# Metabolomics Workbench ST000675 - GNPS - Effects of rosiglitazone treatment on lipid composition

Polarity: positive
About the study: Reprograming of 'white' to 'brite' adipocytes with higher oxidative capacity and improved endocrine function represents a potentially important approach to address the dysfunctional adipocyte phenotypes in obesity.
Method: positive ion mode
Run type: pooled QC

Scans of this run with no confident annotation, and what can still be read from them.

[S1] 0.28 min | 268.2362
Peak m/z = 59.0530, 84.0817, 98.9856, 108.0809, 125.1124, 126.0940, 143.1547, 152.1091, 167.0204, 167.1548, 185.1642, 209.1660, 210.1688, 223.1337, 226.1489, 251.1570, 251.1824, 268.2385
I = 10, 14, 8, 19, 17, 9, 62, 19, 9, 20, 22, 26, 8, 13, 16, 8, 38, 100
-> Fragments with one fitting formula: 143.1547 C8H19N2+. No confident formula. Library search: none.

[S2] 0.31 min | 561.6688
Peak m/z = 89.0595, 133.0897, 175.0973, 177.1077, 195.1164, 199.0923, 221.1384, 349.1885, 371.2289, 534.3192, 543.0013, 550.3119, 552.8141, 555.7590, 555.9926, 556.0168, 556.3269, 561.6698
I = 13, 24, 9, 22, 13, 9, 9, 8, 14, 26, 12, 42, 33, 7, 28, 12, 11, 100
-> Fragments with one fitting formula: 89.0595 C4H9O2+. Often a marker: 89.0595 (polyethylene glycol unit); isomers are possible. No confident formula. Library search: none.

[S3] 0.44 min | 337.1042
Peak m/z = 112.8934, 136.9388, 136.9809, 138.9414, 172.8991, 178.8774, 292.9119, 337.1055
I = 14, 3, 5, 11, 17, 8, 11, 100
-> Ion formula probably C18H18NaO5+. This ion alone may not settle the call.

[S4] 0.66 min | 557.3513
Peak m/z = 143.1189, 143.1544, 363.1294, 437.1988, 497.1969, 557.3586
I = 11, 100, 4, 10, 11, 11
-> Fragments with one fitting formula: 143.1544 C8H19N2+, 143.1189 C7H15N2O+. No confident formula. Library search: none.

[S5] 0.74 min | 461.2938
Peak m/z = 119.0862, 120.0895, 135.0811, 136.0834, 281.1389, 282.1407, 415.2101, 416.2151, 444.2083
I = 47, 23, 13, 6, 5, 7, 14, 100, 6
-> Fragments with one fitting formula: 135.0811 C9H11O+, 119.0862 C9H11+. No confident formula. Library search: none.

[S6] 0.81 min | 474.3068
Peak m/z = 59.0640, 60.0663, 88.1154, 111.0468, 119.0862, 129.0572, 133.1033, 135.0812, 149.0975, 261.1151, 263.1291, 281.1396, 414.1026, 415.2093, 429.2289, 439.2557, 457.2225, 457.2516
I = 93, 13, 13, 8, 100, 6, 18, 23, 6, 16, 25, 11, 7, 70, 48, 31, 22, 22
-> Fragments with one fitting formula: 149.0975 C10H13O+, 135.0812 C9H11O+, 119.0862 C9H11+. No confident formula. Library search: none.

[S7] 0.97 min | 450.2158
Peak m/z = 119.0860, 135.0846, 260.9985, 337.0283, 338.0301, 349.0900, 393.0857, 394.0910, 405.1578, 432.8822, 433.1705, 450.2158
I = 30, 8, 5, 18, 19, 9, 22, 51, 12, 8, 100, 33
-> Precursor loses C2H7N to 405.1578. Fragments with one fitting formula: 119.0860 C9H11+. No confident formula. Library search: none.

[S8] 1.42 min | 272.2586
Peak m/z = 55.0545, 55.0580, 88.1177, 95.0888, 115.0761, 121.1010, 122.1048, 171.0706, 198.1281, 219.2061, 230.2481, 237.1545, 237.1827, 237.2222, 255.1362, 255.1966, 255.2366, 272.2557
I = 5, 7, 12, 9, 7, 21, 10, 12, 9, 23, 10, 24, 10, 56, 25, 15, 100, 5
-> Ion formula probably C16H34NO2+.

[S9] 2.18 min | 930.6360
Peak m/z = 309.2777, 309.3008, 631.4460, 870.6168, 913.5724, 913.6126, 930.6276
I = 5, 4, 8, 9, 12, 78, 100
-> Precursor loses NH3 to 913.6126, C2H4O2 to 870.6168. No confident formula. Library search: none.

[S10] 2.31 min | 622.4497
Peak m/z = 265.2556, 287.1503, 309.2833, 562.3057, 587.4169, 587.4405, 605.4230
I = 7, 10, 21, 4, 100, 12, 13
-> Precursor loses NH3 to 605.4230, H2O + NH3 to 587.4169. No confident formula. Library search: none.

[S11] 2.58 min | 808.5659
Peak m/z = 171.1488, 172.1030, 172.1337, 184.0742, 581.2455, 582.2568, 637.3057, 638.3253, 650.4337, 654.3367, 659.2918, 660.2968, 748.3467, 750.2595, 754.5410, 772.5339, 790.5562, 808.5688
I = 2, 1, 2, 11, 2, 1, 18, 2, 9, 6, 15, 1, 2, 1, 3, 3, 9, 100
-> Precursor loses H2O to 790.5562, 3 H2O to 754.5410. No confident formula. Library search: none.

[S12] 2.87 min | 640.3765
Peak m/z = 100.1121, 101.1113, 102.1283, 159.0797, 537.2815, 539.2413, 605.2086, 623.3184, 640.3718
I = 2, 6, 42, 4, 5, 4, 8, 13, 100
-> Fragments with one fitting formula: 102.1283 C6H16N+, 100.1121 C6H14N+. No confident formula. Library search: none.

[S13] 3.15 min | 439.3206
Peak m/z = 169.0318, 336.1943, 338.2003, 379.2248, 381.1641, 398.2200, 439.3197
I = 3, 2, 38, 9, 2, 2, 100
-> Ion formula probably C22H48O6P+. A better scan would help confirm this.

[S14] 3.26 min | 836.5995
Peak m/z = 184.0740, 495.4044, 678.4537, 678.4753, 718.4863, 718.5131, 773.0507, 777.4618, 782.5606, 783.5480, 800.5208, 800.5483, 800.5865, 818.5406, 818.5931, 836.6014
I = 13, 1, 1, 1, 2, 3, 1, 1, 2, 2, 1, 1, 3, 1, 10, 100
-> A weak lead: PC 36:1;O3, C44H86NO11P, [M+H]+.
Fragment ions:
- 836.6014: C44H87NO11P+ precursor
- 818.5931: C44H85NO10P+ (loss of H2O)
- 782.5606: C40H81NO11P+ (loss of C4H6)
- 678.4753: C35H69NO9P+
- 495.4044: C30H55O5+
- 184.0740: C5H15NO4P+

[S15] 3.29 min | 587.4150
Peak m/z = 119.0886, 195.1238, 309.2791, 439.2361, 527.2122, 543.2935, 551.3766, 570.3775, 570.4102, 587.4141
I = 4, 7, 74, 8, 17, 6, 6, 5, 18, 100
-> Tentatively Tween 80, CCCCCCCCC=CCCCCCCCC(=O)OCCOCC(OCCO)C1OCC(OCCO)C1OCCO or a related isomer (C32H60O10, [M+H-H2O]+).
Structure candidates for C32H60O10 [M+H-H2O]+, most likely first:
- Tween 80, CCCCCCCCC=CCCCCCCCC(=O)OCCOCC(OCCO)C1OCC(OCCO)C1OCCO: 0.28
- not listed: 0.72
Fragment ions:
- 587.4141: C32H59O9+ precursor
- 309.2791: C20H37O2+
- 195.1238: C8H19O5+

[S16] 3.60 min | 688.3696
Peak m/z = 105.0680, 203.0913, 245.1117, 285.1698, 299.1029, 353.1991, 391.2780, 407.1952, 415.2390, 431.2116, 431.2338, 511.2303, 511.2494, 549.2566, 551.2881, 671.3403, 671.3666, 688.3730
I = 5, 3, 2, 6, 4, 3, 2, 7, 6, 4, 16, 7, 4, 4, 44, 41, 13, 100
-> No confident formula. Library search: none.

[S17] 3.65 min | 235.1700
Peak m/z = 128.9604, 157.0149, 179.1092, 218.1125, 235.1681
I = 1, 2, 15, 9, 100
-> Ion formula probably C15H23O2+. A better scan would help confirm this.

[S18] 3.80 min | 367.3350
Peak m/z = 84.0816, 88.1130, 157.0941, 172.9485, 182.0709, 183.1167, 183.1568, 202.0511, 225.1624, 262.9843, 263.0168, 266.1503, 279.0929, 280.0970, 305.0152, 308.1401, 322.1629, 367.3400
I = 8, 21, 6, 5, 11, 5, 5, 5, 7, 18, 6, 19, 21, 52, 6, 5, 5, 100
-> Fragments with one fitting formula: 88.1130 C5H14N+, 84.0816 C5H10N+. Often a marker: 84.0816 (lysine or pipecolate immonium); isomers are possible. No confident formula. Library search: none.

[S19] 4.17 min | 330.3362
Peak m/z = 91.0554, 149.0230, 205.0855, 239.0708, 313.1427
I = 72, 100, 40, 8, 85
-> Ion formula probably C20H44NO2+. Some main peaks are unassigned, so the spectrum may be mixed.

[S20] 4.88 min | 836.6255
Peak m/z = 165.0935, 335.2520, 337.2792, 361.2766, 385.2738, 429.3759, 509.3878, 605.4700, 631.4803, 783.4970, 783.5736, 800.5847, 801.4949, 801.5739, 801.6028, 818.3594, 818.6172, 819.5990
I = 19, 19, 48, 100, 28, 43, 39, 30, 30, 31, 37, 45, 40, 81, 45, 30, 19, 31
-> Precursor loses NH3 to 819.5990, H2O to 818.6172. No confident formula. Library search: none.

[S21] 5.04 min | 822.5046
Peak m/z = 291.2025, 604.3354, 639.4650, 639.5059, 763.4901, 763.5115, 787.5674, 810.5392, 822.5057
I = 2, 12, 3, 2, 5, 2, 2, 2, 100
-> Ion formula probably C48H69N3NaO7+. This ion alone may not settle the call.
Fragment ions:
- 822.5057: C48H69N3NaO7+ precursor
- 639.5059: C44H65NO2+•
- 604.3354: C33H47N3NaO6+

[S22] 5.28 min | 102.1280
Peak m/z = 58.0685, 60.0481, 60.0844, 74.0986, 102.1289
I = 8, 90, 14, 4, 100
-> Ion formula probably C6H16N+.

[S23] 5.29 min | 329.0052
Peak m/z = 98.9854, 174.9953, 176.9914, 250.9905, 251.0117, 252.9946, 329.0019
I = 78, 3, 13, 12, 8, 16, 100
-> Ion formula probably C9H19Cl3O4P+. What was isolated is the M+2 isotope of that ion.

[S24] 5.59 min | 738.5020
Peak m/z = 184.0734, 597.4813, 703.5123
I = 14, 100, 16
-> Ion formula probably C41H73NO8P+.
Fragment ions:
- 184.0734: C5H15NO4P+

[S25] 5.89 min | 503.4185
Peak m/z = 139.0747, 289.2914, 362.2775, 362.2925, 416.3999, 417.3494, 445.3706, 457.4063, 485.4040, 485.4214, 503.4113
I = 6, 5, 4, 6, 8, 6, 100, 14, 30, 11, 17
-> Formula candidates: C31H55N2O3+, score 0.91. The first would be C31H54N2O3 as [M+H]+. If C31H55N2O3+: assigned ions: 445.3706 C29H49O3+, 417.3494 C26H45N2O2+, 289.2914 C21H37+, 139.0747 C8H11O2+. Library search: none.
